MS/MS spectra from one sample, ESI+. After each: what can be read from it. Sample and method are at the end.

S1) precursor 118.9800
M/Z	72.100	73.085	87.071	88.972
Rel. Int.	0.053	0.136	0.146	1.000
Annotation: Reads as inorganic or metal-containing ion. Estimated probability 0.80. Retention time: 605 s.

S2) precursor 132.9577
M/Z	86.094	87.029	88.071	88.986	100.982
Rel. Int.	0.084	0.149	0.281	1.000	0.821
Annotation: Reads as inorganic or metal-containing ion. This scan alone may not settle the call. Estimated probability 0.63. Retention time: 605 s.

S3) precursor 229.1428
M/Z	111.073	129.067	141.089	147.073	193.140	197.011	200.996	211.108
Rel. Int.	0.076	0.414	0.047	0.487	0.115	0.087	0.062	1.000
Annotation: Ion formula probably C12H21O4+. This scan alone may not settle the call. Some main peaks are unassigned, so the spectrum may be mixed. Retention time: 606 s.

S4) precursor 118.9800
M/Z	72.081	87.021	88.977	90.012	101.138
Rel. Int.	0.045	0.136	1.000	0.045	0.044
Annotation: Reads as inorganic or metal-containing ion. This scan alone may not settle the call. Estimated probability 0.78. Retention time: 606 s.

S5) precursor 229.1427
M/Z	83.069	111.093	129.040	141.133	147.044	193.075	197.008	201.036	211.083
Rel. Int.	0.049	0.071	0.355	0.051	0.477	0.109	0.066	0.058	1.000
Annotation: Ion formula probably C12H21O4+. This scan alone may not settle the call. Some main peaks are unassigned, so the spectrum may be mixed. Retention time: 606 s.

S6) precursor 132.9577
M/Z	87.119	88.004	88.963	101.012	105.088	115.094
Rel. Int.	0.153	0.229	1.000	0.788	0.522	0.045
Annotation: Reads as inorganic or metal-containing ion. This scan alone may not settle the call. Estimated probability 0.74. Retention time: 607 s.

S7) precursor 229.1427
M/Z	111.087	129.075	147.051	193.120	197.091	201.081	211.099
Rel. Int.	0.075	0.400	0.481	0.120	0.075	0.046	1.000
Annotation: Ion formula probably C12H21O4+. This scan alone may not settle the call. Some main peaks are unassigned, so the spectrum may be mixed. Retention time: 607 s.

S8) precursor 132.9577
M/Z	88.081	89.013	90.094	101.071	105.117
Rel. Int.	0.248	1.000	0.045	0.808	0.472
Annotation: Reads as inorganic or metal-containing ion. This scan alone may not settle the call. Estimated probability 0.71. Retention time: 608 s.

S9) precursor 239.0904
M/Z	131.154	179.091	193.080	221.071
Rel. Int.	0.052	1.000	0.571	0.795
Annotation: Ion formula probably C12H15O5+. This scan alone may not settle the call. Some main peaks are unassigned, so the spectrum may be mixed. Retention time: 608 s.

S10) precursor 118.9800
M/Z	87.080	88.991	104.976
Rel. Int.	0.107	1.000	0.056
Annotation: Reads as inorganic or metal-containing ion. This scan alone may not settle the call. Estimated probability 0.78. Retention time: 608 s.

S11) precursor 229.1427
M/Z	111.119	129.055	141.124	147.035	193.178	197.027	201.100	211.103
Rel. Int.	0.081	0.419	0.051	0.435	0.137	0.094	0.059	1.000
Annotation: Ion formula probably C12H21O4+. This scan alone may not settle the call. Some main peaks are unassigned, so the spectrum may be mixed. Retention time: 609 s.

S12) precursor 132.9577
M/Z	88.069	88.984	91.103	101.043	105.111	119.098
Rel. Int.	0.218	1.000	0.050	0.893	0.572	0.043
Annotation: Reads as inorganic or metal-containing ion. This scan alone may not settle the call. Estimated probability 0.67. Retention time: 609 s.

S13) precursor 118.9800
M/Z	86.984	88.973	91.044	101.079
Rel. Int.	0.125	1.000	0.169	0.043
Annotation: Reads as inorganic or metal-containing ion. This scan alone may not settle the call. Estimated probability 0.78. Retention time: 609 s.

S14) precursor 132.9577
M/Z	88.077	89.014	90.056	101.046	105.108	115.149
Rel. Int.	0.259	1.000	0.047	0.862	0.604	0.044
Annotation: Reads as inorganic or metal-containing ion. This scan alone may not settle the call. Estimated probability 0.73. Retention time: 610 s.

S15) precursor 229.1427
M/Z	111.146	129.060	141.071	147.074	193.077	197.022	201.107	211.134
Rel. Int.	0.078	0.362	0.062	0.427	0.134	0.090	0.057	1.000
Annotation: Ion formula probably C12H21O4+. This scan alone may not settle the call. Estimated probability 0.71. Retention time: 610 s.
Peak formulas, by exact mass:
- 211.134: C12H19O3+ loss of H2O
- 141.071: C11H9+ loss of CH12O4

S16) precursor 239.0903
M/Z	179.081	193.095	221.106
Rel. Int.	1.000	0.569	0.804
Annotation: Ion formula probably C12H15O5+. This scan alone may not settle the call. Some main peaks are unassigned, so the spectrum may be mixed. Retention time: 610 s.

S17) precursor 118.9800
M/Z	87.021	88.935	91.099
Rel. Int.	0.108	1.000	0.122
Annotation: Reads as inorganic or metal-containing ion. This scan alone may not settle the call. Estimated probability 0.78. Retention time: 611 s.

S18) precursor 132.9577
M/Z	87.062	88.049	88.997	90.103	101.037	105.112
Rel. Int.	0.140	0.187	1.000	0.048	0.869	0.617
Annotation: Reads as inorganic or metal-containing ion. This scan alone may not settle the call. Estimated probability 0.75. Retention time: 611 s.

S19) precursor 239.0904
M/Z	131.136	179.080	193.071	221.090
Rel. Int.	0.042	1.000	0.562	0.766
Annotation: Ion formula probably C12H15O5+. This scan alone may not settle the call. Some main peaks are unassigned, so the spectrum may be mixed. Retention time: 611 s.

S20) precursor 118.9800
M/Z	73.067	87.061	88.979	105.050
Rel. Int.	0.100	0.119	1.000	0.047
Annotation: Reads as inorganic or metal-containing ion. This scan alone may not settle the call. Estimated probability 0.78. Retention time: 611 s.

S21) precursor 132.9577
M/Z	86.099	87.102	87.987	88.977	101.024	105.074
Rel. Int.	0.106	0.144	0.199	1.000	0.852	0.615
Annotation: Reads as inorganic or metal-containing ion. This scan alone may not settle the call. Estimated probability 0.71. Retention time: 612 s.

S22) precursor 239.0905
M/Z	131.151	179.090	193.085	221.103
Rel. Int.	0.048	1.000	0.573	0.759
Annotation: Ion formula probably C12H15O5+. This scan alone may not settle the call. Some main peaks are unassigned, so the spectrum may be mixed. Retention time: 612 s.

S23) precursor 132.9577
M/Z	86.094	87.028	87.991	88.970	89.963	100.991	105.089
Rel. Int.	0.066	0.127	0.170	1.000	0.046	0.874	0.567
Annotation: Reads as inorganic or metal-containing ion. This scan alone may not settle the call. Estimated probability 0.65. Retention time: 613 s.

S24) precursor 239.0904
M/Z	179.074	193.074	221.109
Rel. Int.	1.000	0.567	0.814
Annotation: Ion formula probably C12H15O5+. This scan alone may not settle the call. Some main peaks are unassigned, so the spectrum may be mixed. Retention time: 613 s.

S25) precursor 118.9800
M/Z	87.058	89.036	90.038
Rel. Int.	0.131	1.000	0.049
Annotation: Reads as inorganic or metal-containing ion. This scan alone may not settle the call. Estimated probability 0.78. Retention time: 613 s.

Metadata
Organism or sample type: Homo sapiens
MS platform: LTQ Orbitrap Velos (Thermo Scientific)
Study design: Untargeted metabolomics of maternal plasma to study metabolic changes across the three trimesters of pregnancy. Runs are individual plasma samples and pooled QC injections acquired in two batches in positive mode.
Sample: material: maternal plasma
Study: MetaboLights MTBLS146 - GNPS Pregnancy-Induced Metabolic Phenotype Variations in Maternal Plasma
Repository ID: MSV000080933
